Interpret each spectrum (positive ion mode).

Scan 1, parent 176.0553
73.029,10 <C3H5O2+>;76.040,70 <C2H6NO2+>;
84.045,46 <C4H6NO+ (C2H4O4 lost)>;100.040,18 <C4H6NO2+ (C2H4O3 lost)>;
101.024,74 <C4H5O3+ (C2H5NO2 lost)>;112.040,100 <C5H6NO2+ (CH2O2 + H2O lost)>;
130.050,80 <C5H8NO3+ (CH2O2 lost)>;140.034,37 <C6H6NO3+ (2 H2O lost)>;
152.937,14;158.045,65 <C6H8NO4+ (H2O lost)>
Call: [M+H]+ of C6H9NO5; best candidate, uncertain: succinylglycine, O=C(O)CCC(=O)NCC(=O)O. Class: Carboxylic acids and derivatives. Eluted at 12.4 min. Energy setting: 35.
Chance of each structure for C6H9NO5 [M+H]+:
succinylglycine, O=C(O)CCC(=O)NCC(=O)O (68%)
not listed (32%)

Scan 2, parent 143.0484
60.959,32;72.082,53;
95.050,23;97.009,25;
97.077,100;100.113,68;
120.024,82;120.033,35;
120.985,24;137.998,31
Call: By mass alone: 95.050 C6H7O+. Eluted at 12.5 min. Energy setting: 35.

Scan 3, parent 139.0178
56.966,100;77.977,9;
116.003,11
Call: Likely calcium adduct ion: CaC4H7N2O+. This scan alone may not settle the call. Eluted at 12.5 min. Energy setting: 35.

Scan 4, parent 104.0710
57.034,14 <C3H5O+ (CH5NO lost)>;58.066,28 <C3H8N+ (CH2O2 lost)>;
60.082,13 <C3H10N+ (CO2 lost)>;62.930,14;
68.886,6;69.034,16 <C4H5O+ (H2O + NH3 lost)>;
72.045,12 <C3H6NO+ (CH4O lost)>;86.061,100 <C4H8NO+ (H2O lost)>;
87.045,96 <C4H7O2+ (NH3 lost)>;104.071,67 <C4H10NO2+ (precursor)>
Call: [M+H]+ of C4H9NO2; best candidate, uncertain: gamma-Aminobutyric acid, NCCCC(=O)O. Eluted at 12.5 min. Energy setting: 35.
Chance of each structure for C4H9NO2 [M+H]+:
gamma-Aminobutyric acid, NCCCC(=O)O (56%)
3-Aminobutanoic acid, CC(N)CC(=O)O (4%)
not listed (40%)

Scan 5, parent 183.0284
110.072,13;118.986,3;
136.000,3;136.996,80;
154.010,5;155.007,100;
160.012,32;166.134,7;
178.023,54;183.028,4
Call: Unassigned. Eluted at 12.5 min. Energy setting: 35.

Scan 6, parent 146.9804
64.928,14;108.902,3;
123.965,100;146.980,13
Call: Likely inorganic or metal-containing ion. Eluted at 12.6 min. Energy setting: 35.

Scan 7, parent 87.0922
70.066,100 <C4H8N+ (NH3 lost)>;87.092,23 <C4H11N2+ (precursor)>
Call: Ion C4H11N2+, likely [M+H]+ of C4H10N2; structure open. Eluted at 12.6 min. Energy setting: 35.
Chance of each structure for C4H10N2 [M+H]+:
2-methylprop-1-ene-1,1-diamine, CC(C)=C(N)N (11%)
1-imino-2-methylpropan-2-amine, CC(C)(N)C=N (4%)
but-3-ene-1,1-diamine, C=CCC(N)N (4%)
2-(methylideneamino)propan-2-amine, C=NC(C)(C)N (4%)
pyrrolidin-3-amine, NC1CCNC1 (3%)
not listed (74%)

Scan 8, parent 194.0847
58.066,9 <C3H8N+>;59.050,3 <C3H7O+>;
71.074,7;72.082,62 <C4H10N+>;
123.011,25 <C3H7O3S+ (C4H9N lost)>;135.044,29;
141.022,3;145.035,3;
147.081,4;194.085,100 <C7H16NO3S+ (precursor)>
Call: Tentative composition C7H16NO3S+. Eluted at 12.6 min. Energy setting: 35.

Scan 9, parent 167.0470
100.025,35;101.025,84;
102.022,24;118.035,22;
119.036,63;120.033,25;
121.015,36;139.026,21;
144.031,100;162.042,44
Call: No confident match or formula. The spectrum may be mixed. Eluted at 12.6 min. Energy setting: 35.

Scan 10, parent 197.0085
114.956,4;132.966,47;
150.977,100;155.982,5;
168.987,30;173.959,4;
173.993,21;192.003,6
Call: Likely inorganic or metal-containing ion. Eluted at 12.6 min. Energy setting: 35.

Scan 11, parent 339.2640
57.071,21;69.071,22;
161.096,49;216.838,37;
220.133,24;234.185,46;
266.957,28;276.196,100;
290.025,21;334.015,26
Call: Formula candidates: C19H35N2O3+ 0.30. By mass alone: 161.096 C11H13O+. Eluted at 12.7 min. Energy setting: 35.

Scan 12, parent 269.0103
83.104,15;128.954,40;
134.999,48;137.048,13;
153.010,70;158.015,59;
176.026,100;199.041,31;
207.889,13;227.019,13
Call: Likely metal adduct ion. Eluted at 12.7 min. Energy setting: 35.

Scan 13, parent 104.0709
51.941,7;57.034,26 <C3H5O+ (CH5NO lost)>;
58.066,35 <C3H8N+ (CH2O2 lost)>;60.082,20 <C3H10N+ (CO2 lost)>;
62.930,23;69.007,6;
72.045,20 <C3H6NO+ (CH4O lost)>;86.061,80 <C4H8NO+ (H2O lost)>;
87.045,17 <C4H7O2+ (NH3 lost)>;104.071,100 <C4H10NO2+ (precursor)>
Call: [M+H]+ of C4H9NO2, probably 3-aminoisobutanoic acid, CC(CN)C(=O)O. Eluted at 12.7 min. Energy setting: 35.
Chance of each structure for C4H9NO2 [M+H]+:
3-aminoisobutanoic acid, CC(CN)C(=O)O (75%)
not listed (25%)

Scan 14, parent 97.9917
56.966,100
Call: Likely inorganic or metal-containing ion. This scan alone may not settle the call. Eluted at 12.7 min. Energy setting: 35.

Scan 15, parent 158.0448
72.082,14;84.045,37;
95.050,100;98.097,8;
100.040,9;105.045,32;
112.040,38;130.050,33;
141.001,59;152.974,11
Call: The ion is C6H8NO4+. The spectrum may be mixed. Eluted at 12.7 min. Energy setting: 35.

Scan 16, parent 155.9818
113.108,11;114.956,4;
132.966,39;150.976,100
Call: Likely inorganic or metal-containing ion. Eluted at 12.7 min. Energy setting: 35.

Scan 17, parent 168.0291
94.029,3;102.022,16;
120.033,16;122.012,8;
140.034,76 <C6H6NO3+ (CO lost)>;145.010,4;
145.028,24;163.020,5;
163.038,8;168.029,100 <C7H6NO4+ (precursor)>
Call: [M+H]+ of C7H5NO4; best candidate, uncertain: 2,6-Pyridinedicarboxylic acid, O=C(O)c1cccc(C(=O)O)n1. Eluted at 12.7 min. Energy setting: 35.
Chance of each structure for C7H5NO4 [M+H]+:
2,6-Pyridinedicarboxylic acid, O=C(O)c1cccc(C(=O)O)n1 (51%)
6-formyl-4-oxo-1H-pyridine-2-carboxylic acid, O=Cc1cc(=O)cc(C(=O)O)[nH]1 (4%)
4-formyl-6-oxo-1H-pyridine-2-carboxylic acid, O=Cc1cc(C(=O)O)[nH]c(=O)c1 (3%)
not listed (42%)

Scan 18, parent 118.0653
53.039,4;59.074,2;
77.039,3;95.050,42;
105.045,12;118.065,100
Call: Tentative composition C8H8N+. Eluted at 12.7 min. Energy setting: 35.

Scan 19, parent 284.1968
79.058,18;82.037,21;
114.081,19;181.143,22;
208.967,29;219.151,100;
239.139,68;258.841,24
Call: Likely inorganic or metal-containing ion. This scan alone may not settle the call. Eluted at 12.8 min. Energy setting: 35.

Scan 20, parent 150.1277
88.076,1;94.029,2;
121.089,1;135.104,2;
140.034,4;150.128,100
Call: Tentative composition C10H16N+. Eluted at 12.8 min. Energy setting: 35.

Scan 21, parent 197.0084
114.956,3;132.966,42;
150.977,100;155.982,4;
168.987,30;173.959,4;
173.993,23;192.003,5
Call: Likely inorganic or metal-containing ion. Eluted at 12.8 min. Energy setting: 35.

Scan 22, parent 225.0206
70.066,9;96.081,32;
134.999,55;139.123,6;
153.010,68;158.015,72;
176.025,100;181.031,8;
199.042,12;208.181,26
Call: Not annotated. Eluted at 12.8 min. Energy setting: 35.

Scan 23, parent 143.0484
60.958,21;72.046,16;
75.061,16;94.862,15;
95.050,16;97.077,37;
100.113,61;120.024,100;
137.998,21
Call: By mass alone: 95.050 C6H7O+. Eluted at 12.8 min. Energy setting: 35.

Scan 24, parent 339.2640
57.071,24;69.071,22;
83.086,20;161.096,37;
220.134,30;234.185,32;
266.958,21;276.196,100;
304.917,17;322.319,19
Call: Formula candidates: C19H35N2O3+ 0.59. The first would be C19H34N2O3 as [M+H]+. Assuming C19H35N2O3+: assigned ions: 276.196 C17H26NO2+, 234.185 C15H24NO+, 161.096 C11H13O+, 83.086 C6H11+, 69.071 C5H9+, 57.071 C4H9+. Eluted at 12.8 min. Energy setting: 35.

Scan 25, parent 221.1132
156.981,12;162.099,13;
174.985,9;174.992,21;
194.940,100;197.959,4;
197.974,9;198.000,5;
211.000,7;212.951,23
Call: Tentative composition C8H17N2O5+. This ion alone may not settle the call. Much of the strong signal is not assigned to this ion. The spectrum may be mixed. Eluted at 12.9 min. Energy setting: 35.

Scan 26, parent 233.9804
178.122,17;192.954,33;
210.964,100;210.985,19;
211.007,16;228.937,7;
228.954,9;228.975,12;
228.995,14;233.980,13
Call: Likely inorganic or metal-containing ion. Eluted at 12.9 min. Energy setting: 35.

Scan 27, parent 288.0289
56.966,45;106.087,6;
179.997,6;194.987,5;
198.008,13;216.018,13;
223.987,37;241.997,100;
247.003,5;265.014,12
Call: Likely calcium adduct ion: CaC11H10N3O4+. Eluted at 12.9 min. Energy setting: 35.

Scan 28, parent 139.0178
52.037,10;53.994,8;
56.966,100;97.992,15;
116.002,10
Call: Likely calcium adduct ion: CaC4H7N2O+. This scan alone may not settle the call. Eluted at 12.9 min. Energy setting: 35.

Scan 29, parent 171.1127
72.045,11 <C3H6NO+ (C5H9NO lost)>;83.086,3 <C6H11+ (C2H4N2O2 lost)>;
89.072,15 <C3H9N2O+ (C5H6O lost)>;98.985,5;
124.007,2;125.010,3;
125.108,57 <C7H13N2+ (CH2O2 lost)>;148.944,3;
154.086,2 <C8H12NO2+ (NH3 lost)>;171.113,100 <C8H15N2O2+ (precursor)>
Call: Ion C8H15N2O2+, likely [M+H]+ of C8H14N2O2; structure open. Class: Carboxylic acids and derivatives. Eluted at 12.9 min. Energy setting: 35.

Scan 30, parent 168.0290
94.029,4 <C5H4NO+ (C2H2O3 lost)>;112.040,3 <C5H6NO2+ (C2O2 lost)>;
140.034,71 <C6H6NO3+ (CO lost)>;168.029,100 <C7H6NO4+ (precursor)>
Call: [M+H]+ of C7H5NO4; best candidate, uncertain: 2,6-Pyridinedicarboxylic acid, O=C(O)c1cccc(C(=O)O)n1. Class: Pyridines and derivatives. Eluted at 12.9 min. Energy setting: 35.
Chance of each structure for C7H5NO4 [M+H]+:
2,6-Pyridinedicarboxylic acid, O=C(O)c1cccc(C(=O)O)n1 (52%)
6-formyl-5-hydroxypyridine-2-carboxylic acid, O=Cc1nc(C(=O)O)ccc1O (5%)
6-formyl-4-oxo-1H-pyridine-2-carboxylic acid, O=Cc1cc(=O)cc(C(=O)O)[nH]1 (3%)
not listed (40%)

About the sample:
Instrument: Q Exactive
Sample metadata: method: HILIC positive mode DDA; material: standard mix of compounds in water; run type: standard; chromatography: HILIC; SeQuant ZIC- pHILIC (150 x 2.1mm,5um); sample source: Standards
Study: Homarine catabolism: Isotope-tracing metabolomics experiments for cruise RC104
